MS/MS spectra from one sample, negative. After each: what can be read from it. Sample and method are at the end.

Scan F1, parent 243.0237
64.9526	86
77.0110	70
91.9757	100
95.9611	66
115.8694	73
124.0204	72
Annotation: Reads as inorganic or metal-containing ion. Confidence 0.65. It comes off at 15.3 min. CE 53.

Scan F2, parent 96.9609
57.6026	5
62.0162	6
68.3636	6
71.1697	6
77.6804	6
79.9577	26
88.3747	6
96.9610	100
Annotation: Reads as inorganic or metal-containing ion. This scan alone may not settle the call. Confidence 0.78. It comes off at 15.6 min. CE 53.

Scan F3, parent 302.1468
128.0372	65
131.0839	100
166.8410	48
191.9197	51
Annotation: Tentative composition C11H20N5O5-. It comes off at 15.7 min. CE 53.

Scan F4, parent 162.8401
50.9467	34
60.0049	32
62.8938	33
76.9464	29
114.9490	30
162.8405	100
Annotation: Reads as inorganic or metal-containing ion. Confidence 0.65. It comes off at 15.9 min. CE 53.

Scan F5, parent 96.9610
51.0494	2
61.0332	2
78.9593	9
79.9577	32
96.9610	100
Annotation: Reads as inorganic or metal-containing ion. Confidence 0.65. It comes off at 16.3 min. CE 53.

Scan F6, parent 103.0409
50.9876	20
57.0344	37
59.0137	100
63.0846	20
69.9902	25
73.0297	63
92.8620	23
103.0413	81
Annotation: Losses from the precursor: CH2O to 73.0297. No confident formula. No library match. It comes off at 16.6 min. CE 53.

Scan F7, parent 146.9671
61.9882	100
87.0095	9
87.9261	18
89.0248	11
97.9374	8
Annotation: No confident formula. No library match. The spectrum may be mixed. It comes off at 16.7 min. CE 53.

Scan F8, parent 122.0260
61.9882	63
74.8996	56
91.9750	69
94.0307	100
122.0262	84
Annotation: Reads as inorganic or metal-containing ion. Confidence 0.65. It comes off at 17.1 min. CE 53.

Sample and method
Sample origin: Rattus norvegicus
Instrument: Thermo Q Exactive Orbitrap
Preparation in this study: Serum (100 µL) extracted with cold methanol/acetone/acetonitrile (1:1:1), dried, reconstituted in methanol/acetonitrile; ZIC-HILIC LC-HRMS on Q Exactive Orbitrap, data-dependent MS2, Compound Discoverer.
Health: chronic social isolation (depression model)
Time: 3 weeks treatment
Treatment: fluoxetine
Dose: 15 mg/kg/day
Material: serum
Study: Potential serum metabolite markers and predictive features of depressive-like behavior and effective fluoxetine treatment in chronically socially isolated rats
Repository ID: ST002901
